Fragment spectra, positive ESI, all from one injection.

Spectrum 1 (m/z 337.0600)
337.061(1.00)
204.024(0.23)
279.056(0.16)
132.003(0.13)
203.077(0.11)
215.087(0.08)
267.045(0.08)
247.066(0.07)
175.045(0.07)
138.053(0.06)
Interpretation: Not annotated. RT = 29 s

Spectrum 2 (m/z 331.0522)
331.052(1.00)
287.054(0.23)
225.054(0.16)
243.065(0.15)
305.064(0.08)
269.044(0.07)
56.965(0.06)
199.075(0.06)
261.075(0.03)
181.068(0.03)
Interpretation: Likely metal adduct ion. RT = 30 s

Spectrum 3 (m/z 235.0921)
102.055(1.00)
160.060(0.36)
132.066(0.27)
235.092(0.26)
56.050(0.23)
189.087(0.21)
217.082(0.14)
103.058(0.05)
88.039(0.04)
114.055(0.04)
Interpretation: [M+H]+ of C8H14N2O6, probably Ethylenediaminetriacetic acid, O=C(O)CNCCN(CC(=O)O)CC(=O)O. RT = 31 s.
Ranked candidates for C8H14N2O6 [M+H]+: Ethylenediaminetriacetic acid, O=C(O)CNCCN(CC(=O)O)CC(=O)O: 0.71 | not listed: 0.29
Peaks: 56.050 C3H6N+ | 102.055 C4H8NO2+ | 132.066 C5H10NO3+ | 160.060 C6H10NO4+ | 189.087 C7H13N2O4+ | 217.082 C8H13N2O5+ | 235.092 C8H15N2O6+ precursor

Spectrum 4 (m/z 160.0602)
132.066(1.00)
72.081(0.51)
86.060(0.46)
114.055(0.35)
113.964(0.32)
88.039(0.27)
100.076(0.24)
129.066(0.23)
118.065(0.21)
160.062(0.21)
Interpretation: Best ion formula, uncertain: C6H10NO4+. May be an in-source fragment. RT = 33 s.
Peaks: 72.081 C4H10N+ | 86.060 C4H8NO+ | 88.039 C3H6NO2+ | 114.055 C5H8NO2+ | 132.066 C5H10NO3+ | 160.062 C6H10NO4+ precursor

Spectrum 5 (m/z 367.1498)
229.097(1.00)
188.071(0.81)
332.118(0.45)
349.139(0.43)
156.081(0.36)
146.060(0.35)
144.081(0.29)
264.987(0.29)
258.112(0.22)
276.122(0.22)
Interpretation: [M+H]+ of C17H22N2O7; probably 1-beta-D-Glucopyranosyl-L-tryptophan, NC(Cc1cn(C2OC(CO)C(O)C(O)C2O)c2ccccc12)C(=O)O or a near isomer. RT = 37 s.
Ranked candidates for C17H22N2O7 [M+H]+: Tryptophan 2-C-mannoside, NC(Cc1c(C2OC(CO)C(O)C(O)C2O)[nH]c2ccccc12)C(=O)O: 0.30 | 1-beta-D-Glucopyranosyl-L-tryptophan, NC(Cc1cn(C2OC(CO)C(O)C(O)C2O)c2ccccc12)C(=O)O: 0.22 | O=C(O)C1Cc2c([nH]c3ccccc23)C(C(O)C(O)C(O)C(O)CO)N1: 0.03 | not listed: 0.45
Peaks: 144.081 C10H10N+ | 146.060 C9H8NO+ | 156.081 C11H10N+ | 188.071 C11H10NO2+ | 229.097 C13H13N2O2+ | 258.112 C15H16NO3+ | 276.122 C15H18NO4+ | 349.139 C17H21N2O6+

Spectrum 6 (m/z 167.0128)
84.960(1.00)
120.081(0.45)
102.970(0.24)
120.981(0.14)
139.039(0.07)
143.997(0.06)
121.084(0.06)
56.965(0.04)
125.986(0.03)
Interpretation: Reads as calcium adduct ion (CaC5H7N2O2+). RT = 43 s

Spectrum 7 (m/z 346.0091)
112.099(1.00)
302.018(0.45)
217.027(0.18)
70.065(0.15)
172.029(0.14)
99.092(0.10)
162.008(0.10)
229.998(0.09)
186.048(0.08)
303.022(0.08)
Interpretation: Neutral losses: CO2 to 302.018. Small ions: 99.092 C5H11N2+, 70.065 C4H8N+. Commonly read as 70.065 (proline immonium), though other structures fit. RT = 44 s

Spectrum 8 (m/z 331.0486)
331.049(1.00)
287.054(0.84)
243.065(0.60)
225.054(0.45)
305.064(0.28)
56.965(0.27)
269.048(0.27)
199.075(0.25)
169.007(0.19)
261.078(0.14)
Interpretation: Reads as calcium adduct ion (CaC15H15O6+). A better scan would help confirm this. RT = 50 s

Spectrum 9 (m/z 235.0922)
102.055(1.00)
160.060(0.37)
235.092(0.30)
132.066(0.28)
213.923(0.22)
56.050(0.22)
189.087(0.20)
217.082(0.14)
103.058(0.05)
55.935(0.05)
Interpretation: [M+H]+ of C8H14N2O6, probably Ethylenediaminetriacetic acid, O=C(O)CNCCN(CC(=O)O)CC(=O)O. RT = 52 s.
Ranked candidates for C8H14N2O6 [M+H]+: Ethylenediaminetriacetic acid, O=C(O)CNCCN(CC(=O)O)CC(=O)O: 0.72 | not listed: 0.28
Peaks: 56.050 C3H6N+ | 102.055 C4H8NO2+ | 132.066 C5H10NO3+ | 160.060 C6H10NO4+ | 189.087 C7H13N2O4+ | 217.082 C8H13N2O5+ | 235.092 C8H15N2O6+ precursor

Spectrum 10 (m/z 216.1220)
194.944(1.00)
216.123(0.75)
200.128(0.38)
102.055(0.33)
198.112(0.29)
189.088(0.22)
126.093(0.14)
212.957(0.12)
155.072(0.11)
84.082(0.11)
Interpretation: Best ion formula, uncertain: C10H18NO4+. A better scan would help confirm this. RT = 52 s

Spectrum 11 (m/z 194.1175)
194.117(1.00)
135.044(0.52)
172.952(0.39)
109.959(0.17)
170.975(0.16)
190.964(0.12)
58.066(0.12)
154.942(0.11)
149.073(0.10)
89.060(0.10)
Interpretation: Best ion formula, uncertain: C11H16NO2+. RT = 53 s

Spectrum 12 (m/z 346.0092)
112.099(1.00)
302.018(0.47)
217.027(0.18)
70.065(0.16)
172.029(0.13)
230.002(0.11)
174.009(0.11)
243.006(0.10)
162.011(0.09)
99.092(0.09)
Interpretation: Neutral losses: CO2 to 302.018. Small ions: 99.092 C5H11N2+, 70.065 C4H8N+. Commonly read as 70.065 (proline immonium), though other structures fit. RT = 54 s

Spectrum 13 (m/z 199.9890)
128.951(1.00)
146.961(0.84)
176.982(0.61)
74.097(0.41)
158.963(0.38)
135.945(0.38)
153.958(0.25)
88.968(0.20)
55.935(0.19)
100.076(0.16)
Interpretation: Likely inorganic or metal-containing ion. RT = 57 s

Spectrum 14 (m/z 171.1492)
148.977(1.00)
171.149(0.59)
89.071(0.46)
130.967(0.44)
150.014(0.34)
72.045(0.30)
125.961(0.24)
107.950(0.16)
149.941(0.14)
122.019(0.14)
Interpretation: Best ion formula, uncertain: C9H19N2O+. A better scan would help confirm this. Much of the strong signal is not assigned to this ion. RT = 60 s

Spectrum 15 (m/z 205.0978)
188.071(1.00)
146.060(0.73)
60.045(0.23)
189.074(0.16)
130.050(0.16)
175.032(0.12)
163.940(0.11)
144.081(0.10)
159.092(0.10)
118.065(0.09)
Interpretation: [M+H]+ of C11H12N2O2; best candidate, uncertain: Tryptophan, NC(Cc1c[nH]c2ccccc12)C(=O)O. Class: Indoles and derivatives. RT = 60 s.
Ranked candidates for C11H12N2O2 [M+H]+: Tryptophan, NC(Cc1c[nH]c2ccccc12)C(=O)O: 0.62 | 2-(1H-indol-3-ylmethylamino)acetic acid, O=C(O)CNCc1c[nH]c2ccccc12: 0.03 | not listed: 0.35
Peaks: 60.045 C2H6NO+ | 118.065 C8H8N+ | 144.081 C10H10N+ | 146.060 C9H8NO+ | 159.092 C10H11N2+ | 188.071 C11H10NO2+

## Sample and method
Species: Homo sapiens
Acquired on: Q Exactive
Study design: Untargeted metabolomics of human plasma and stool samples to study the effect of sleep and circadian disruption. Runs include plasma and stool samples plus solvent blanks, methanol QC and standard mix runs.
Preparation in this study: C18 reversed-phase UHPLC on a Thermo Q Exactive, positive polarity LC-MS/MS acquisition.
Material: blood plasma
Method: C18 RP-UHPLC, positive mode, Q Exactive
Title: ONR HumanStudy
Keywords: Sleep
